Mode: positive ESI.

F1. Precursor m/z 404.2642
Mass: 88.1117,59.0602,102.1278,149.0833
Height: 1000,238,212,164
label: C5H14N+,-,C6H16N+,C9H11NO+•
Annotation: Best ion formula, uncertain: C20H38NO7+. A better scan would help confirm this. Estimated probability 0.84. RT = 18.5 min CE 30.

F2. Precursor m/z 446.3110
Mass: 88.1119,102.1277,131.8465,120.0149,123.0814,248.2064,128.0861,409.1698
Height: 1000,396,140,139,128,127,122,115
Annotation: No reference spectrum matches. Ranked ion formulas (unconfirmed): C23H44NO7+ 0.42. Low-mass fragments fit 102.1277 C6H16N+, 88.1119 C5H14N+. The spectrum may be mixed. RT = 18.5 min CE 30.

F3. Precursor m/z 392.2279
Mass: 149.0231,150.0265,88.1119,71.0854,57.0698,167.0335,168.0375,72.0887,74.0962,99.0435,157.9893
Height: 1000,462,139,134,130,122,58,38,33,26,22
label: C8H5O3+,-,C5H14N+,C5H11+,C4H9+,C8H7O4+,-,-,-,-,-
Annotation: Best ion formula, uncertain: C18H34NO8+. This ion alone may not settle the call. Estimated probability 0.61. The spectrum may be mixed. RT = 18.5 min CE 30.

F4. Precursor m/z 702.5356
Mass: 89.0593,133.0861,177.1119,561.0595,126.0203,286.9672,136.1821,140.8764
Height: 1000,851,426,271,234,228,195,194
label: C4H9O2+,C6H13O3+,C8H17O4+,-,-,-,-,-
Annotation: Likely formula C35H72O12 ([M+NH4]+, ion C35H76NO12+). Class: Organooxygen compounds. Estimated probability 0.78. RT = 18.5 min CE 30.
Candidates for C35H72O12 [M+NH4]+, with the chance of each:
  CCCCCCCCCCCCCOCCOCCOCCOCCOCCOCCOCCOCCOCCOCCOCCO, p=49%
  CC(C)CCCCCCCCCCOCCOCCOCCOCCOCCOCCOCCOCCOCCOCCOCCO, p=3%
  other, p=48%

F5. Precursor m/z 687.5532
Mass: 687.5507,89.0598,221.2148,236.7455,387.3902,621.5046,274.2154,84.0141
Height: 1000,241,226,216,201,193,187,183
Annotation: Ion formula C41H76NaO6+; adduct and structure open. A better scan would help confirm this. RT = 18.5 min CE 30.

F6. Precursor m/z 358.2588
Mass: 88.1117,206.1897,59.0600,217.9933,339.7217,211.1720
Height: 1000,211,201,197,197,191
label: C5H14N+,C14H24N+,-,-,-,-
Annotation: Best ion formula, uncertain: C19H36NO5+. A better scan would help confirm this. Estimated probability 0.88. The spectrum may be mixed. RT = 18.5 min CE 30.

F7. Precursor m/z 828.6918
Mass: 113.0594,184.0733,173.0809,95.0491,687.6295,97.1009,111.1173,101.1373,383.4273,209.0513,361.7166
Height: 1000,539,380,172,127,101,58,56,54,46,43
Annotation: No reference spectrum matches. No confident formula. Low-mass fragments fit 173.0809 C8H13O4+, 113.0594 C6H9O2+, 97.1009 C7H13+, 95.0491 C6H7O+. RT = 18.5 min CE 30.

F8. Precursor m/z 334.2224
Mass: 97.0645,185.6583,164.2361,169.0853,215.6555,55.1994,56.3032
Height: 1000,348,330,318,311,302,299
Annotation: Ion formula C16H32NO6+; adduct and structure open. A better scan would help confirm this. The spectrum may be mixed. RT = 18.5 min CE 30.

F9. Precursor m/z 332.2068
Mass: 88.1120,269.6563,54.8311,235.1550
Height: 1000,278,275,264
label: C5H14N+,-,-,-
Annotation: Best ion formula, uncertain: C16H30NO6+. This ion alone may not settle the call. Estimated probability 0.89. RT = 18.5 min CE 30.

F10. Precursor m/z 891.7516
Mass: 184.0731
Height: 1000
label: C5H15NO4P+
Annotation: Best ion formula, uncertain: C50H104N2O8P+. Class: Glycerophospholipids. Estimated probability 0.72. RT = 18.5 min CE 30.

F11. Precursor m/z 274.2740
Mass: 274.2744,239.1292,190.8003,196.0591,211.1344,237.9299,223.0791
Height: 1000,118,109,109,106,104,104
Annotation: Best ion formula, uncertain: C16H36NO2+. The spectrum may be mixed. RT = 18.5 min CE 30.

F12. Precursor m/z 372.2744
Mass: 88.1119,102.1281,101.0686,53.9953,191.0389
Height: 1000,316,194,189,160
label: C5H14N+,C6H16N+,-,-,-
Annotation: Best ion formula, uncertain: C20H38NO5+. Estimated probability 0.89. The spectrum may be mixed. RT = 18.5 min CE 30.
Candidates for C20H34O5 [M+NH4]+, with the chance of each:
  PGD1, CCCCCC(O)C=CC1C(=O)CC(O)C1CCCCCCC(=O)O, p=26%
  alprostadil, CCCCCC(O)C=CC1C(O)CC(=O)C1CCCCCCC(=O)O, p=3%
  other, p=71%

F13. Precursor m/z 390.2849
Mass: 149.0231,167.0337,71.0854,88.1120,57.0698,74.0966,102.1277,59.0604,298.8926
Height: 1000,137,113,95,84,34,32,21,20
label: C8H5O3+,C8H7O4+,C5H11+,C5H14N+,C4H9+,-,-,-,-
Annotation: Best ion formula, uncertain: C20H40NO6+. This ion alone may not settle the call. Estimated probability 0.87. The spectrum may be mixed. RT = 18.5 min CE 30.

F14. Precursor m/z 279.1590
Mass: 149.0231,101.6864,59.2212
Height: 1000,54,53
label: C8H5O3+,-,-
Annotation: Ion formula C16H23O4+; adduct and structure open. A better scan would help confirm this. Estimated probability 0.97. RT = 18.6 min CE 30.
Candidates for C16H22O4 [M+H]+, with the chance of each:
  Dibutyl phthalate, CCCCOC(=O)c1ccccc1C(=O)OCCCC, p=23%
  Octyl hydrogen phthalate, CCCCCCCCOC(=O)c1ccccc1C(=O)O, p=4%
  Diisobutyl phthalate, CC(C)COC(=O)c1ccccc1C(=O)OCC(C)C, p=4%
  other, p=69%

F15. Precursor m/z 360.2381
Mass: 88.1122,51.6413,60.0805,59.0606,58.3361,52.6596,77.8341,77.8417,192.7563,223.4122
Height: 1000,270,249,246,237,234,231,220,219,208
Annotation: Best ion formula, uncertain: C18H34NO6+. A better scan would help confirm this. Some main peaks are unassigned, so the spectrum may be mixed. RT = 18.6 min CE 30.

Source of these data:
Species: Caenorhabditis elegans
Acquired on: Thermo Orbitrap ID-X Tribrid
Run details: time: day 1 adult; method: positive mode lipidomics, C18; material: whole worms (day 1 adults); genotype: osm-8(dr170) ptr-23(dr180) double mutant; medium: NGM plates with OP50, 51 mM NaCl; chromatography: Reversed phase; Thermo Accucore Vanquish C18+ UHPLC (100 x 2.1mm, 1.5um)
Study: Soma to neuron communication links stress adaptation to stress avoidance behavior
